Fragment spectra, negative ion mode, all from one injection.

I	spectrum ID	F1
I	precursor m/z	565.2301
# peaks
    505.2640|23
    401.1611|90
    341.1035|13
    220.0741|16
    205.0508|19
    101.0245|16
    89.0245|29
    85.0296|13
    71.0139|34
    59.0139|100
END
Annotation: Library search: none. Ranked ion formulas (unconfirmed): C28H37O12- (91% of fragment height). Fragments with one fitting formula: 101.0245 C4H5O3-, 89.0245 C3H5O3-, 85.0296 C4H5O2-, 71.0139 C3H3O2-, 59.0139 C2H3O2-. Energy setting: 27.5.

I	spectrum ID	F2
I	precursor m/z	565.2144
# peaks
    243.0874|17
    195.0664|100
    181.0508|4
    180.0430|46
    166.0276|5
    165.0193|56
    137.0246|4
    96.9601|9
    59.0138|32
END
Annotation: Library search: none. Ranked ion formulas (unconfirmed): C24H37O15- (94% of fragment height); C25H33N4O11- (94% of fragment height). Under C24H37O15-: assigned ions: 243.0874 C11H15O6-, 195.0664 C10H11O4-, 181.0508 C9H9O4-, 165.0193 C8H5O4-, 59.0138 C2H3O2-. Energy setting: 27.5.

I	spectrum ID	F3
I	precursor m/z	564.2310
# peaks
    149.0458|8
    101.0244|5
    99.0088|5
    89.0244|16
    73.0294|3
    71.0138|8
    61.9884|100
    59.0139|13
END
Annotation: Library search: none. Ranked ion formulas (unconfirmed): C24H38NO14- (82% of fragment height). Fragments with one fitting formula: 149.0458 C5H9O5-, 101.0244 C4H5O3-, 89.0244 C3H5O3-, 71.0138 C3H3O2-, 59.0139 C2H3O2-. Energy setting: 27.5.

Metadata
Organism listed for the study: Crataegus pinnatifida
MS platform: Q Exactive
Study: Reference metabolome of Crataegus pinnatifida, several tissues, redundant spectra removed
